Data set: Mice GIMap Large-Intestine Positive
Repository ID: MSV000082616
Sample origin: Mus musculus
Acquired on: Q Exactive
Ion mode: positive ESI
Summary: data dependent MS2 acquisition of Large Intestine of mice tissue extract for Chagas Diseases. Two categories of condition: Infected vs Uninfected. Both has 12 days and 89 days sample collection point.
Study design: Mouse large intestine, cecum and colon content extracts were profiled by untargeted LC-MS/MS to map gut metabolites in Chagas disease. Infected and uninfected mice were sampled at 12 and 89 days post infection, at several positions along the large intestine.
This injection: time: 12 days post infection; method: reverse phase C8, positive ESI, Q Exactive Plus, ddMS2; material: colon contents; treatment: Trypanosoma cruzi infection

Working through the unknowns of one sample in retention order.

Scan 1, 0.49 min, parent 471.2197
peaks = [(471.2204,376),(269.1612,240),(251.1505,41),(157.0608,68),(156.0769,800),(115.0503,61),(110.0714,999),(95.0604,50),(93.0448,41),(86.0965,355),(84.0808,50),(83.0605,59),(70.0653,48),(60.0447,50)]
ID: C19H31N6O8+; most likely C19H30N6O8 as [M+H]+. No structure assigned. Likely class: Polypeptides. Confidence 0.88.
Possible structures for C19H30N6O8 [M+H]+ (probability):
- CC(C)CC(NC(=O)C(CC(=O)O)NC(=O)C(N)CO)C(=O)NC(Cc1cnc[nH]1)C(=O)O (in silico), p=0.05
- CCC(C)C(NC(=O)C(CC(=O)O)NC(=O)C(N)CO)C(=O)NC(Cc1cnc[nH]1)C(=O)O (in silico), p=0.05
- none of these, p=0.90
Peak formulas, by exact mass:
- 471.2204 C19H31N6O8+ (precursor)
- 269.1612 C12H21N4O3+
- 251.1505 C12H19N4O2+
- 157.0608 C6H9N2O3+
- 156.0769 C6H10N3O2+
- 115.0503 C4H7N2O2+
- 110.0714 C5H8N3+
- 95.0604 C5H7N2+
- 93.0448 C5H5N2+
- 86.0965 C5H12N+
- 84.0808 C5H10N+
- 83.0605 C4H7N2+
- 70.0653 C4H8N+
- 60.0447 C2H6NO+

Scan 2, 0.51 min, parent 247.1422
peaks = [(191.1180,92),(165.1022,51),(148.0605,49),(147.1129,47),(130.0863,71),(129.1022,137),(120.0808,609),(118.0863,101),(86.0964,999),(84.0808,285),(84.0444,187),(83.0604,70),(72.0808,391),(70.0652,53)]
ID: Small ions: 165.1022 C9H13N2O+, 130.0863 C6H12NO2+, 129.1022 C6H13N2O+, 120.0808 C8H10N+, 118.0863 C5H12NO2+, 86.0964 C5H12N+, 84.0808 C5H10N+, 84.0444 C4H6NO+, 83.0604 C4H7N2+, 72.0808 C4H10N+, 70.0652 C4H8N+. Often a marker: 120.0808 (phenylalanine immonium), 86.0964 (leucine or isoleucine immonium), 84.0808 (lysine or pipecolate immonium); isomers are possible. No formula scored well. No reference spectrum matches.

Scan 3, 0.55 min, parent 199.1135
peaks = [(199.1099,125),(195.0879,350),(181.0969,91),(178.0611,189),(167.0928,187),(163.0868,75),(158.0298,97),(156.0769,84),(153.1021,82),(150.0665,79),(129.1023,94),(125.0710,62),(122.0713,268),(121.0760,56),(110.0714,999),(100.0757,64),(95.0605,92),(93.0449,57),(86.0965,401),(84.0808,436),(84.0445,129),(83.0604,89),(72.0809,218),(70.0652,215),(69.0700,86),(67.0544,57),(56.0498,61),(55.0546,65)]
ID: Small ions: 69.0700 C5H9+, 67.0544 C5H7+, 55.0546 C4H7+. No formula scored well. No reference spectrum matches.

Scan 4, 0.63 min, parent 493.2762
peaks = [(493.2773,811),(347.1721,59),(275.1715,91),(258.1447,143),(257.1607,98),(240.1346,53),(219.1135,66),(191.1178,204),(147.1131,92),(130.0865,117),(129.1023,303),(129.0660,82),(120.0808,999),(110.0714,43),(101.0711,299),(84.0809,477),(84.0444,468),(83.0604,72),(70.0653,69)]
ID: C23H37N6O6+; most likely C23H36N6O6 as [M+H]+. No structure assigned. Likely class: Polypeptides. Confidence 0.75.
Peak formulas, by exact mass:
- 493.2773 C23H37N6O6+ (precursor)
- 347.1721 C17H23N4O4+
- 275.1715 C11H23N4O4+
- 258.1447 C11H20N3O4+
- 257.1607 C11H21N4O3+
- 240.1346 C11H18N3O3+
- 219.1135 C12H15N2O2+
- 191.1178 C11H15N2O+
- 147.1131 C6H15N2O2+
- 130.0865 C6H12NO2+
- 129.1023 C6H13N2O+
- 129.0660 C5H9N2O2+
- 120.0808 C8H10N+
- 110.0714 C5H8N3+
- 101.0711 C4H9N2O+
- 84.0809 C5H10N+
- 84.0444 C4H6NO+
- 83.0604 C4H7N2+
- 70.0653 C4H8N+

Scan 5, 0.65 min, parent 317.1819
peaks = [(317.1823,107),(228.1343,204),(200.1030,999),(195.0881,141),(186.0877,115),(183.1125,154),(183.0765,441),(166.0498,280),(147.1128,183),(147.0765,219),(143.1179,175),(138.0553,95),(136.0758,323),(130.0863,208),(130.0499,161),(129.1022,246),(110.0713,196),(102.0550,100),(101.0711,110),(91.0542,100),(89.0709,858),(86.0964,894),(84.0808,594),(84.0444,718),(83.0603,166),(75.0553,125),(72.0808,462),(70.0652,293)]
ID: Tentatively Ala-Gln-Val, CC(N)C(=O)NC(CCC(N)=O)C(=O)NC(C(=O)O)C(C)C or a related isomer (C13H24N4O5, [M+H]+). Confidence 0.52.
Possible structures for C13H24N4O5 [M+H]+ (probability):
- Ala-Gln-Val, CC(N)C(=O)NC(CCC(N)=O)C(=O)NC(C(=O)O)C(C)C, p=0.52
- none of these, p=0.48
Peak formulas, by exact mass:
- 317.1823 C13H25N4O5+ (precursor)
- 228.1343 C10H18N3O3+
- 200.1030 C8H14N3O3+
- 195.0881 C10H13NO3+•
- 186.0877 C7H12N3O3+
- 183.1125 C9H15N2O2+
- 183.0765 C8H11N2O3+
- 166.0498 C8H8NO3+
- 147.1128 C6H15N2O2+
- 147.0765 C5H11N2O3+
- 143.1179 C7H15N2O+
- 138.0553 C7H8NO2+
- 136.0758 C8H10NO+
- 130.0863 C6H12NO2+
- 130.0499 C5H8NO3+
- 129.1022 C6H13N2O+
- 110.0713 C5H8N3+
- 102.0550 C4H8NO2+
- 101.0711 C4H9N2O+
- 91.0542 C7H7+
- 89.0709 C3H9N2O+
- 86.0964 C5H12N+
- 84.0808 C5H10N+
- 84.0444 C4H6NO+
- 83.0603 C4H7N2+
- 75.0553 C2H7N2O+
- 72.0808 C4H10N+
- 70.0652 C4H8N+

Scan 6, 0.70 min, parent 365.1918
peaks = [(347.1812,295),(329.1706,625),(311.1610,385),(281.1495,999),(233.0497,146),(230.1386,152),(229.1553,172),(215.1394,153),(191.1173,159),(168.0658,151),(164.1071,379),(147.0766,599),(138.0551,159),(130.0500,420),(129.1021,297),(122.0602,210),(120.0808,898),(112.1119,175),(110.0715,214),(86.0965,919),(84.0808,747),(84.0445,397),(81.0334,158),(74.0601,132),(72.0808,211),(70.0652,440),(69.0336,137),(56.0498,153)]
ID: C15H29N2O8+; most likely C15H28N2O8 as [M+H]+. No structure assigned. Confidence 0.74.
Peak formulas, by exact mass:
- 347.1812 C15H27N2O7+
- 329.1706 C15H25N2O6+
- 311.1610 C15H23N2O5+
- 281.1495 C14H21N2O4+
- 230.1386 C11H20NO4+
- 229.1553 C11H21N2O3+
- 215.1394 C10H19N2O3+
- 191.1173 C11H15N2O+
- 168.0658 C8H10NO3+
- 164.1071 C10H14NO+
- 147.0766 C5H11N2O3+
- 138.0551 C7H8NO2+
- 130.0500 C5H8NO3+
- 129.1021 C6H13N2O+
- 122.0602 C7H8NO+
- 120.0808 C8H10N+
- 112.1119 C7H14N+
- 86.0965 C5H12N+
- 84.0808 C5H10N+
- 84.0445 C4H6NO+
- 81.0334 C5H5O+
- 74.0601 C3H8NO+
- 72.0808 C4H10N+
- 70.0652 C4H8N+
- 69.0336 C4H5O+
- 56.0498 C3H6N+

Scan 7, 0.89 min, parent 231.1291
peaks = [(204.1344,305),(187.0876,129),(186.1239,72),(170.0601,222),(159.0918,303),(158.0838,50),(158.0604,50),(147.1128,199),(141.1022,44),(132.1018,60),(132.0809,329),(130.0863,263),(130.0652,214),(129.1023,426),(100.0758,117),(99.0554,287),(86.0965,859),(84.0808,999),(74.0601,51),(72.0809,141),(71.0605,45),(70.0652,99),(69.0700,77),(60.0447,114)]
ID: Small ions: 129.1023 C6H13N2O+, 100.0758 C5H10NO+, 99.0554 C4H7N2O+, 86.0965 C5H12N+, 84.0808 C5H10N+, 74.0601 C3H8NO+, 72.0809 C4H10N+, 70.0652 C4H8N+, 60.0447 C2H6NO+. Often a marker: 86.0965 (leucine or isoleucine immonium), 84.0808 (lysine or pipecolate immonium); isomers are possible. No formula scored well. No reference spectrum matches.

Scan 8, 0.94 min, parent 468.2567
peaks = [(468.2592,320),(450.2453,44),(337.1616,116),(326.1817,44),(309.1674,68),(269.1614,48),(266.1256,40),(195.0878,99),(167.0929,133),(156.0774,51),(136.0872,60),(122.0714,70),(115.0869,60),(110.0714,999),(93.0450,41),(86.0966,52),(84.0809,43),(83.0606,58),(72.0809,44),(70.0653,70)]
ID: C20H34N7O6+; most likely C20H33N7O6 as [M+H]+. No structure assigned. Likely class: Polypeptides. Confidence 0.71.
Peak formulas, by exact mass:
- 468.2592 C20H34N7O6+ (precursor)
- 450.2453 C20H32N7O5+
- 337.1616 C14H21N6O4+
- 326.1817 C14H24N5O4+
- 309.1674 C13H21N6O3+
- 269.1614 C12H21N4O3+
- 266.1256 C11H16N5O3+
- 195.0878 C8H11N4O2+
- 167.0929 C7H11N4O+
- 156.0774 C6H10N3O2+
- 136.0872 C7H10N3+
- 122.0714 C6H8N3+
- 115.0869 C5H11N2O+
- 110.0714 C5H8N3+
- 93.0450 C5H5N2+
- 86.0966 C5H12N+
- 84.0809 C5H10N+
- 83.0606 C4H7N2+
- 72.0809 C4H10N+
- 70.0653 C4H8N+

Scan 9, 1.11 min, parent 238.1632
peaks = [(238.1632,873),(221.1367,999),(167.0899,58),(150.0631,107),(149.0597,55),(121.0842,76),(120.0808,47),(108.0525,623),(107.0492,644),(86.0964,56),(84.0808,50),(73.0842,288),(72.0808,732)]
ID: Ion formula C13H21N2O2+; adduct and structure open. What was isolated is the M+1 isotope of that ion.

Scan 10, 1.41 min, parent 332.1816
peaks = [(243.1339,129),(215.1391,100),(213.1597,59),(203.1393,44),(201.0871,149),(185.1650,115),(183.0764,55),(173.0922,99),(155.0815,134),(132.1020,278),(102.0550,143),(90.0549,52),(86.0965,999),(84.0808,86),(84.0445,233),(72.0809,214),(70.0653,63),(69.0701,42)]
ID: Tentatively Ala-Glu-Ile, CCC(C)C(NC(=O)C(CCC(=O)O)NC(=O)C(C)N)C(=O)O or a related isomer (C14H25N3O6, [M+H]+). Confidence 0.51.
Possible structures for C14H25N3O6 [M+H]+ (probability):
- Glu-Ala-Ile, CCC(C)C(NC(=O)C(C)NC(=O)C(N)CCC(=O)O)C(=O)O, p=0.06
- Ala-Glu-Ile, CCC(C)C(NC(=O)C(CCC(=O)O)NC(=O)C(C)N)C(=O)O, p=0.05
- none of these, p=0.89
Peak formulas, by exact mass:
- 243.1339 C11H19N2O4+
- 215.1391 C10H19N2O3+
- 213.1597 C11H21N2O2+
- 203.1393 C9H19N2O3+
- 201.0871 C8H13N2O4+
- 185.1650 C10H21N2O+
- 183.0764 C8H11N2O3+
- 173.0922 C7H13N2O3+
- 155.0815 C7H11N2O2+
- 132.1020 C6H14NO2+
- 102.0550 C4H8NO2+
- 90.0549 C3H8NO2+
- 86.0965 C5H12N+
- 84.0808 C5H10N+
- 84.0445 C4H6NO+
- 72.0809 C4H10N+
- 70.0653 C4H8N+
- 69.0701 C5H9+

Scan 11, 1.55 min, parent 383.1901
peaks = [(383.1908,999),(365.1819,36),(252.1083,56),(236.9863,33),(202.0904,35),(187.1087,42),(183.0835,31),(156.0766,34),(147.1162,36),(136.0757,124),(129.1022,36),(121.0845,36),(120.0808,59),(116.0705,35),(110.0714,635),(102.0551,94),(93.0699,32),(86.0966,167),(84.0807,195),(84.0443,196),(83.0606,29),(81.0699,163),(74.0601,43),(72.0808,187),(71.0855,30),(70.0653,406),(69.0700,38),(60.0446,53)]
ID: C15H28N4NaO6+; most likely C15H28N4O6 as [M+Na]+. No structure assigned. Another ion of the same compound would help confirm this. Confidence 0.90.
Peak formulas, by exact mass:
- 383.1908 C15H28N4NaO6+ (precursor)
- 156.0766 C6H10N3O2+
- 147.1162 C11H15+
- 136.0757 C8H10NO+
- 129.1022 C6H13N2O+
- 120.0808 C8H10N+
- 116.0705 C5H10NO2+
- 110.0714 C5H8N3+
- 102.0551 C4H8NO2+
- 93.0699 C7H9+
- 86.0966 C5H12N+
- 84.0807 C5H10N+
- 84.0443 C4H6NO+
- 83.0606 C4H7N2+
- 81.0699 C6H9+
- 74.0601 C3H8NO+
- 72.0808 C4H10N+
- 71.0855 C5H11+
- 70.0653 C4H8N+
- 69.0700 C5H9+
- 60.0446 C2H6NO+

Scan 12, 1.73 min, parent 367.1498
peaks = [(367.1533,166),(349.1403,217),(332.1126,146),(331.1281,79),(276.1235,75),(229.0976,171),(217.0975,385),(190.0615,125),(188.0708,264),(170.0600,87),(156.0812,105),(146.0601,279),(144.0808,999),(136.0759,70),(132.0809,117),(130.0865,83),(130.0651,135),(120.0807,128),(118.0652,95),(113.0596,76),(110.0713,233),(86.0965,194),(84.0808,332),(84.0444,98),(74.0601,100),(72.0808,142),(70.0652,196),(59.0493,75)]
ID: Tentatively 1-beta-D-Glucopyranosyl-L-tryptophan, NC(Cc1cn(C2OC(CO)C(O)C(O)C2O)c2ccccc12)C(=O)O or a related isomer (C17H22N2O7, [M+H]+). Confidence 0.57.
Possible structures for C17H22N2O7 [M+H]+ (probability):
- 1-beta-D-Glucopyranosyl-L-tryptophan, NC(Cc1cn(C2OC(CO)C(O)C(O)C2O)c2ccccc12)C(=O)O, p=0.36
- Tryptophan 2-C-mannoside, NC(Cc1c(C2OC(CO)C(O)C(O)C2O)[nH]c2ccccc12)C(=O)O, p=0.06
- none of these, p=0.58
Peak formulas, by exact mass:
- 367.1533 C17H23N2O7+ (precursor)
- 349.1403 C17H21N2O6+
- 332.1126 C17H18NO6+
- 331.1281 C17H19N2O5+
- 276.1235 C15H18NO4+
- 229.0976 C13H13N2O2+
- 217.0975 C12H13N2O2+
- 190.0615 C11H10O3+•
- 188.0708 C11H10NO2+
- 170.0600 C11H8NO+
- 156.0812 C11H10N+
- 146.0601 C9H8NO+
- 144.0808 C10H10N+
- 136.0759 C8H10NO+
- 132.0809 C9H10N+
- 130.0865 C6H12NO2+
- 130.0651 C9H8N+
- 120.0807 C8H10N+
- 118.0652 C8H8N+
- 113.0596 C6H9O2+
- 86.0965 C5H12N+
- 84.0808 C5H10N+
- 84.0444 C4H6NO+
- 74.0601 C3H8NO+
- 72.0808 C4H10N+
- 70.0652 C4H8N+
- 59.0493 C3H7O+

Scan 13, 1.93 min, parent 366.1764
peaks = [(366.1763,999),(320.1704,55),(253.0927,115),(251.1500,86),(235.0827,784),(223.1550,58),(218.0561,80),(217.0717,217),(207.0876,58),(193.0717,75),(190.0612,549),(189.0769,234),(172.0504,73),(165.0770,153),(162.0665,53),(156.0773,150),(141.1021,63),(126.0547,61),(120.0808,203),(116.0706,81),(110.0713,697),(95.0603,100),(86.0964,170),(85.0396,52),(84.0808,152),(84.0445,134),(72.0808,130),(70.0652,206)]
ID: Formula candidates: C16H24N5O5+ (score 0.56, explains 100%). If right, neutral C16H23N5O5, [M+H]+. Assuming C16H24N5O5+: main product ions: 253.0927 C10H13N4O4+, 251.1500 C12H19N4O2+, 235.0827 C10H11N4O3+, 218.0561 C10H8N3O3+, 217.0717 C10H9N4O2+, 207.0876 C9H11N4O2+, 193.0717 C8H9N4O2+, 190.0612 C9H8N3O2+, 189.0769 C9H9N4O+, 172.0504 C9H6N3O+, 165.0770 C7H9N4O+, 162.0665 C8H8N3O+, 156.0773 C6H10N3O2+, 141.1021 C7H13N2O+, 126.0547 C6H8NO2+, 120.0808 C8H10N+, 116.0706 C5H10NO2+, 110.0713 C5H8N3+, 95.0603 C5H7N2+, 86.0964 C5H12N+, 85.0396 C3H5N2O+, 84.0808 C5H10N+, 84.0445 C4H6NO+, 72.0808 C4H10N+, 70.0652 C4H8N+. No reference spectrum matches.

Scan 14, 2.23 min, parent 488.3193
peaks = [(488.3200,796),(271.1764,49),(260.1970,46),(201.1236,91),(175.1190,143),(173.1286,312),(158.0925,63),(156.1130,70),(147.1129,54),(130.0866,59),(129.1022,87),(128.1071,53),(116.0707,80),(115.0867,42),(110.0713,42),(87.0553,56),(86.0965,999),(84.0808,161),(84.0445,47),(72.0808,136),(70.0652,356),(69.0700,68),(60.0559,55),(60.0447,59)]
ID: Small ions: 173.1286 C8H17N2O2+, 158.0925 C6H12N3O2+, 156.1130 C7H14N3O+, 147.1129 C6H15N2O2+, 130.0866 C6H12NO2+, 129.1022 C6H13N2O+, 128.1071 C7H14NO+, 116.0707 C5H10NO2+, 87.0553 C3H7N2O+, 86.0965 C5H12N+, 84.0808 C5H10N+, 72.0808 C4H10N+, 70.0652 C4H8N+, 69.0700 C5H9+, 60.0447 C2H6NO+. Often a marker: 86.0965 (leucine or isoleucine immonium), 84.0808 (lysine or pipecolate immonium), 70.0652 (proline immonium); isomers are possible. No formula scored well. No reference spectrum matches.

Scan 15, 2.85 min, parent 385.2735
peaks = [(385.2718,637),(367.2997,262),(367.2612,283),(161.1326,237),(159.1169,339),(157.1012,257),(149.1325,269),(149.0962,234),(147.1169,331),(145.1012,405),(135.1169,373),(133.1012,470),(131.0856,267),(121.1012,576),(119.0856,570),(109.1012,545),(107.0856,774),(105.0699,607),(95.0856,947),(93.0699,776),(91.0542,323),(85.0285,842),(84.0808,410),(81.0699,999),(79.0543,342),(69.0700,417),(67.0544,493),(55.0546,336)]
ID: Small ions: 161.1326 C12H17+, 159.1169 C12H15+, 157.1012 C12H13+, 149.1325 C11H17+, 149.0962 C10H13O+, 147.1169 C11H15+, 145.1012 C11H13+, 135.1169 C10H15+, 133.1012 C10H13+, 131.0856 C10H11+, 121.1012 C9H13+, 119.0856 C9H11+, 109.1012 C8H13+, 107.0856 C8H11+, 105.0699 C8H9+, 95.0856 C7H11+, 93.0699 C7H9+, 91.0542 C7H7+, 85.0285 C4H5O2+, 84.0808 C5H10N+, 81.0699 C6H9+, 79.0543 C6H7+, 69.0700 C5H9+, 67.0544 C5H7+, 55.0546 C4H7+. Often a marker: 91.0542 (benzyl or tropylium), 84.0808 (lysine or pipecolate immonium); isomers are possible. No formula scored well. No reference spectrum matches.

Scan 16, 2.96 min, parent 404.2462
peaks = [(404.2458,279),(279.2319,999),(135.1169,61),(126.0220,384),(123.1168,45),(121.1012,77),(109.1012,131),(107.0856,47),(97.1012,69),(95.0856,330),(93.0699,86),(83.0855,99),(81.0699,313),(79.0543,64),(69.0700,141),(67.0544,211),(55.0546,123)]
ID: A weak lead: FA 18:2;O amide of taurine, C20H37NO5S, [M+H]+. Confidence 0.67.
Peak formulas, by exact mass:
- 404.2458 C20H38NO5S+ (precursor)
- 279.2319 C18H31O2+
- 135.1169 C10H15+
- 126.0220 C2H8NO3S+
- 123.1168 C9H15+
- 121.1012 C9H13+
- 109.1012 C8H13+
- 107.0856 C8H11+
- 97.1012 C7H13+
- 95.0856 C7H11+
- 93.0699 C7H9+
- 83.0855 C6H11+
- 81.0699 C6H9+
- 79.0543 C6H7+
- 69.0700 C5H9+
- 67.0544 C5H7+
- 55.0546 C4H7+

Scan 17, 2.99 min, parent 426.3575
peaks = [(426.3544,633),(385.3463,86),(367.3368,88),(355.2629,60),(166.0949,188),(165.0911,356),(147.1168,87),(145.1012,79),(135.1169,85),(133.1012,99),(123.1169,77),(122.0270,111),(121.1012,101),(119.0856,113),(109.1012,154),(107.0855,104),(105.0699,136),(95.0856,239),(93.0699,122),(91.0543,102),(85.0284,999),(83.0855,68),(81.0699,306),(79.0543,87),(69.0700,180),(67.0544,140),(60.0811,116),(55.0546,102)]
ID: Formula candidates: C25H48NO4+ (score 0.71, explains 87%). If right, neutral C25H47NO4, [M+H]+. Assuming C25H48NO4+: peaks explained: 165.0911 C10H13O2+, 147.1168 C11H15+, 145.1012 C11H13+, 135.1169 C10H15+, 133.1012 C10H13+, 123.1169 C9H15+, 121.1012 C9H13+, 119.0856 C9H11+, 109.1012 C8H13+, 107.0855 C8H11+, 105.0699 C8H9+, 95.0856 C7H11+, 93.0699 C7H9+, 91.0543 C7H7+, 85.0284 C4H5O2+, 83.0855 C6H11+, 81.0699 C6H9+, 79.0543 C6H7+, 69.0700 C5H9+, 67.0544 C5H7+, 60.0811 C3H10N+, 55.0546 C4H7+. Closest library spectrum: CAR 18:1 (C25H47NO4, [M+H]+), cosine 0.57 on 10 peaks; too weak to name it.

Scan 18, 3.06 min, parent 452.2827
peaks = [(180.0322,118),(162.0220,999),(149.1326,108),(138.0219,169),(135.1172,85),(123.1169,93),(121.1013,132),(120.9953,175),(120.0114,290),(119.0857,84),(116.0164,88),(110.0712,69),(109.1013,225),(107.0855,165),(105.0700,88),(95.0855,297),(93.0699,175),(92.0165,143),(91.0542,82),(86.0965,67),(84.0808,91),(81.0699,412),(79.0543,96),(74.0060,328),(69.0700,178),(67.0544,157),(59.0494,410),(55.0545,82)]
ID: [M+H]+ of C25H41NO4S; best candidate, uncertain: CC(=O)NC(CS(=O)CC=C(C)CCC=C(C)CCC=C(C)CCC=C(C)C)C(=O)O. Confidence 0.51.
Possible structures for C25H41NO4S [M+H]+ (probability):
- CC(=O)NC(CS(=O)CC=C(C)CCC=C(C)CCC=C(C)CCC=C(C)C)C(=O)O, p=0.51
- none of these, p=0.49
Peak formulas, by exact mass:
- 180.0322 C5H10NO4S+
- 162.0220 C5H8NO3S+
- 149.1326 C11H17+
- 138.0219 C3H8NO3S+
- 135.1172 C10H15+
- 123.1169 C9H15+
- 121.1013 C9H13+
- 120.9953 C3H5O3S+
- 120.0114 C3H6NO2S+
- 119.0857 C9H11+
- 116.0164 C4H6NOS+
- 109.1013 C8H13+
- 107.0855 C8H11+
- 105.0700 C8H9+
- 95.0855 C7H11+
- 93.0699 C7H9+
- 92.0165 C2H6NOS+
- 91.0542 C7H7+
- 86.0965 C5H12N+
- 84.0808 C5H10N+
- 81.0699 C6H9+
- 79.0543 C6H7+
- 74.0060 C2H4NS+
- 69.0700 C5H9+
- 67.0544 C5H7+
- 59.0494 C3H7O+
- 55.0545 C4H7+

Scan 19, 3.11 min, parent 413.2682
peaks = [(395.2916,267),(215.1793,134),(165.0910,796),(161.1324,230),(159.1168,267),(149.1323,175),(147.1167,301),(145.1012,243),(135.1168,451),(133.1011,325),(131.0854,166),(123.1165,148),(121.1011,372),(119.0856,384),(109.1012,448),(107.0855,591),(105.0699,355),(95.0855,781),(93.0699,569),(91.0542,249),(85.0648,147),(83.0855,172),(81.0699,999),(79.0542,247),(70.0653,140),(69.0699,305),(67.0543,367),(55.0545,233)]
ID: Small ions: 161.1324 C12H17+, 159.1168 C12H15+, 149.1323 C11H17+, 147.1167 C11H15+, 145.1012 C11H13+, 135.1168 C10H15+, 133.1011 C10H13+, 131.0854 C10H11+, 123.1165 C9H15+, 121.1011 C9H13+, 119.0856 C9H11+, 109.1012 C8H13+, 107.0855 C8H11+, 105.0699 C8H9+, 95.0855 C7H11+, 93.0699 C7H9+, 91.0542 C7H7+, 85.0648 C5H9O+, 83.0855 C6H11+, 81.0699 C6H9+, 79.0542 C6H7+, 70.0653 C4H8N+, 69.0699 C5H9+, 67.0543 C5H7+, 55.0545 C4H7+. Often a marker: 91.0542 (benzyl or tropylium); isomers are possible. No formula scored well. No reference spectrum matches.
